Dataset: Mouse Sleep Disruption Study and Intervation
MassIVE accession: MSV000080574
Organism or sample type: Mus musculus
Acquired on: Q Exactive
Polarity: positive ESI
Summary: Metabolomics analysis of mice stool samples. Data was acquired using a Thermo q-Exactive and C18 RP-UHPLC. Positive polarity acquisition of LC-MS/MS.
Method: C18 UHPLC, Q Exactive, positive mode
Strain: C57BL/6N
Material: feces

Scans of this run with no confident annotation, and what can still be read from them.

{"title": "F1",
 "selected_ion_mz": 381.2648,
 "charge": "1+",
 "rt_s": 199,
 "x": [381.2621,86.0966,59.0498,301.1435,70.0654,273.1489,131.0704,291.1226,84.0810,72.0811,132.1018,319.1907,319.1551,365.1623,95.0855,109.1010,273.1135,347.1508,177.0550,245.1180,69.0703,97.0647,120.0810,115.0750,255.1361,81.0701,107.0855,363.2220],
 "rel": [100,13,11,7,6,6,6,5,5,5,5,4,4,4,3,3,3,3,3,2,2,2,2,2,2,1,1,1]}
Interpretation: Small ions: 109.1010 C8H13+, 107.0855 C8H11+, 95.0855 C7H11+, 86.0966 C5H12N+, 84.0810 C5H10N+, 81.0701 C6H9+, 72.0811 C4H10N+, 70.0654 C4H8N+, 69.0703 C5H9+, 59.0498 C3H7O+.

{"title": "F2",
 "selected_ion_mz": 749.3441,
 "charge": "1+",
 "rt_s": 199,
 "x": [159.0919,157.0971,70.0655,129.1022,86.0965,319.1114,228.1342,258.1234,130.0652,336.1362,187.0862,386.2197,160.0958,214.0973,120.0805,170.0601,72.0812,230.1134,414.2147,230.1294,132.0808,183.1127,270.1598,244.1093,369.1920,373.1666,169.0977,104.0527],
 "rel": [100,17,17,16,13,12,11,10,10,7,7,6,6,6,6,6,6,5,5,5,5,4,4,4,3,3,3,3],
 "annotation": ["C10H11N2+","C7H13N2O2+","C4H8N+","C6H13N2O+","C5H12N+","","C10H18N3O3+","","C9H8N+","","C11H11N2O+","","","","","","C4H10N+","C9H16N3O4+","","C13H16N3O+","C9H10N+","","","","","","",""]}
Interpretation: [M+H]+ of C37H48N8O7S; a weak lead is CSCCC(NC(=O)C(Cc1c[nH]c2ccccc12)NC(=O)C(Cc1c[nH]c2ccccc12)NC(=O)C(C)NC(=O)C(NC(=O)CN)C(C)C)C(=O)O or something close to it. Class: Polypeptides. Confidence 0.52.
Candidates for C37H48N8O7S [M+H]+, with the chance of each: CSCCC(NC(=O)C(Cc1c[nH]c2ccccc12)NC(=O)C(Cc1c[nH]c2ccccc12)NC(=O)C(C)NC(=O)C(NC(=O)CN)C(C)C)C(=O)O, p=0.25; other, p=0.75

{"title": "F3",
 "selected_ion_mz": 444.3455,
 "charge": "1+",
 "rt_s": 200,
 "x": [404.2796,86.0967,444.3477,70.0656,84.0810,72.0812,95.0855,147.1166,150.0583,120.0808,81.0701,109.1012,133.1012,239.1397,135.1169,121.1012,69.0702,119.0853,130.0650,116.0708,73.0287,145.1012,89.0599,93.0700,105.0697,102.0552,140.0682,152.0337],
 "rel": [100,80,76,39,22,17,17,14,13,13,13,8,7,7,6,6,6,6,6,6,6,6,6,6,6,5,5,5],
 "annotation": ["","C5H12N+","C28H46NO3+ (precursor)","C4H8N+","C5H10N+","C4H10N+","C7H11+","C11H15+","","","C6H9+","C8H13+","C10H13+","","C10H15+","C9H13+","C5H9+","C9H11+","C9H8N+","C5H10NO2+","C3H5O2+","C11H13+","","C7H9+","C8H9+","C4H8NO2+","","C7H6NO3+"]}
Interpretation: Best ion formula, uncertain: C28H46NO3+. Confidence 0.72.

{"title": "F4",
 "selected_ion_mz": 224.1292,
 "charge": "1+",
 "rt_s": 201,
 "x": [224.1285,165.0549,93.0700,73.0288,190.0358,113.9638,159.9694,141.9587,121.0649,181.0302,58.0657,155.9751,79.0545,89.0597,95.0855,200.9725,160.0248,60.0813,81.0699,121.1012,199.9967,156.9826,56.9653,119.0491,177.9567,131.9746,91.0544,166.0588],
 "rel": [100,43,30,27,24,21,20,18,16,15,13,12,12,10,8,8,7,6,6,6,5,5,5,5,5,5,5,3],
 "annotation": ["C12H18NO3+ (precursor)","C9H9O3+ (loss of C3H9N)","C7H9+","C3H5O2+","","","","","C8H9O+","","C3H8N+","","C6H7+","","C7H11+","","","C3H10N+","C6H9+","C9H13+","","","","C8H7O+","","","C7H7+",""]}
Interpretation: Best ion formula, uncertain: C12H18NO3+. Confidence 0.85.

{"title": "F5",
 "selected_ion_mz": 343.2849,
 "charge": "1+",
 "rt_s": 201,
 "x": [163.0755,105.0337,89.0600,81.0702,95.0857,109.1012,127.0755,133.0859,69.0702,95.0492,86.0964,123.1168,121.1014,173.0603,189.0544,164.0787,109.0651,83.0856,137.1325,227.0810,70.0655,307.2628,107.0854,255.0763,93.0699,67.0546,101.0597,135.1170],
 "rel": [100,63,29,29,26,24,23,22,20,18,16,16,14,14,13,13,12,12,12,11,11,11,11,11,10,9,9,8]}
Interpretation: Losses from the precursor: 2 H2O to 307.2628. Small ions: 137.1325 C10H17+, 135.1170 C10H15+, 123.1168 C9H15+, 121.1014 C9H13+, 109.1012 C8H13+, 107.0854 C8H11+, 95.0857 C7H11+, 93.0699 C7H9+, 89.0600 C4H9O2+, 86.0964 C5H12N+, 83.0856 C6H11+, 81.0702 C6H9+, 70.0655 C4H8N+, 69.0702 C5H9+, 67.0546 C5H7+.

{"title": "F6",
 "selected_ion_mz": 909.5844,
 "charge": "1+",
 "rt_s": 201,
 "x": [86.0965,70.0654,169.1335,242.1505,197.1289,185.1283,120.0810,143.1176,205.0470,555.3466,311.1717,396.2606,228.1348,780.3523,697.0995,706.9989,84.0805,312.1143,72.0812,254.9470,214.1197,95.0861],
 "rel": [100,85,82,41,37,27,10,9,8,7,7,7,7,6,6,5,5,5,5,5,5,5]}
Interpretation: Small ions: 86.0965 C5H12N+, 84.0805 C5H10N+, 72.0812 C4H10N+, 70.0654 C4H8N+.

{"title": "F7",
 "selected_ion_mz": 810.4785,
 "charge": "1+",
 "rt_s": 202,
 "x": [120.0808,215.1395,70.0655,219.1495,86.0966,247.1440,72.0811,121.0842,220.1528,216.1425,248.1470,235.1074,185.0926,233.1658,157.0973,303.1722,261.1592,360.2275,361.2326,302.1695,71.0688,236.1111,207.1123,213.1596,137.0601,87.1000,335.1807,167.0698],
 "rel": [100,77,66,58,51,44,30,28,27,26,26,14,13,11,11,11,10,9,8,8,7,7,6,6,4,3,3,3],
 "annotation": ["","","C4H8N+","C13H19N2O+","C5H12N+","C14H19N2O2+","C4H10N+","","","","","C12H15N2O3+","","C14H21N2O+","C7H13N2O2+","","","","","","","","C11H15N2O2+","C11H21N2O2+","","","",""]}
Interpretation: Ion C40H65N7NaO9+, likely [M+Na]+ of C40H65N7O9; structure open. Class: Polypeptides. Another ion of the same compound would help confirm this. Confidence 0.86.

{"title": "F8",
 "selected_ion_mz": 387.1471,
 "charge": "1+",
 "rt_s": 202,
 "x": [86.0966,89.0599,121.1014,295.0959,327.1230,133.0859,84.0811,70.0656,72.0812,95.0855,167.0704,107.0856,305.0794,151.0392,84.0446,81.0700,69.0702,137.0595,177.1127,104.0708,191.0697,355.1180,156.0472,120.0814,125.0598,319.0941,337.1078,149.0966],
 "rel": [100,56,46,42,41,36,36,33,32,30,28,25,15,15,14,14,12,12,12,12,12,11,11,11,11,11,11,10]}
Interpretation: Small ions: 149.0966 C10H13O+, 121.1014 C9H13+, 107.0856 C8H11+, 104.0708 C4H10NO2+, 95.0855 C7H11+, 89.0599 C4H9O2+, 86.0966 C5H12N+, 84.0811 C5H10N+, 84.0446 C4H6NO+, 81.0700 C6H9+, 72.0812 C4H10N+, 70.0656 C4H8N+, 69.0702 C5H9+. Tentative formulas, best first: C20H24N2O4P+ (score 0.31, explains 94%).
